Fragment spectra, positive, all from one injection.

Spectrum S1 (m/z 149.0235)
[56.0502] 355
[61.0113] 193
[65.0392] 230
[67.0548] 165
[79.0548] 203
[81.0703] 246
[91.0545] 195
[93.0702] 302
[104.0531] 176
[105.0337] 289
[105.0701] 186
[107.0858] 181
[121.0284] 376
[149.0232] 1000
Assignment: Mass differences fit CO to 121.0284, CO2 to 105.0337. By mass alone: 65.0392 C5H5+. RT = 4 s

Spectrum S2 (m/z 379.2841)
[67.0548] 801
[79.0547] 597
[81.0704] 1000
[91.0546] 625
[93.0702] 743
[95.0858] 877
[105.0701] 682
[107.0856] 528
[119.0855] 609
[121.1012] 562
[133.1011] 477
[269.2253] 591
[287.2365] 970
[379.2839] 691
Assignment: A weak lead: MG 20:4, C23H38O4, [M+H]+. Estimated probability 0.55. RT = 5 s.
Peaks:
- 67.0548 C5H7+
- 79.0547 C6H7+
- 81.0704 C6H9+
- 91.0546 C7H7+
- 93.0702 C7H9+
- 95.0858 C7H11+
- 105.0701 C8H9+
- 107.0856 C8H11+
- 119.0855 C9H11+
- 121.1012 C9H13+
- 133.1011 C10H13+
- 287.2365 C20H31O+ loss of C3H8O3
- 379.2839 precursor

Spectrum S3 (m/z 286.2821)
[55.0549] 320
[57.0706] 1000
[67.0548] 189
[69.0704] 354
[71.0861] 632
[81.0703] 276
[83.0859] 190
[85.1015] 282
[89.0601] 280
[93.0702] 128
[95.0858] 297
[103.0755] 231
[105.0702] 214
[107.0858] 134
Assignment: By mass alone: 85.1015 C6H13+, 83.0859 C6H11+, 81.0703 C6H9+, 71.0861 C5H11+, 69.0704 C5H9+, 67.0548 C5H7+, 57.0706 C4H9+, 55.0549 C4H7+. RT = 5 s

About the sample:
Organism or sample type: Mus musculus
Acquired on: Q Exactive Plus
Intestine segment position: A
Material: large intestine tissue
Treatment: benznidazole
Time: 10 days of treatment
Health: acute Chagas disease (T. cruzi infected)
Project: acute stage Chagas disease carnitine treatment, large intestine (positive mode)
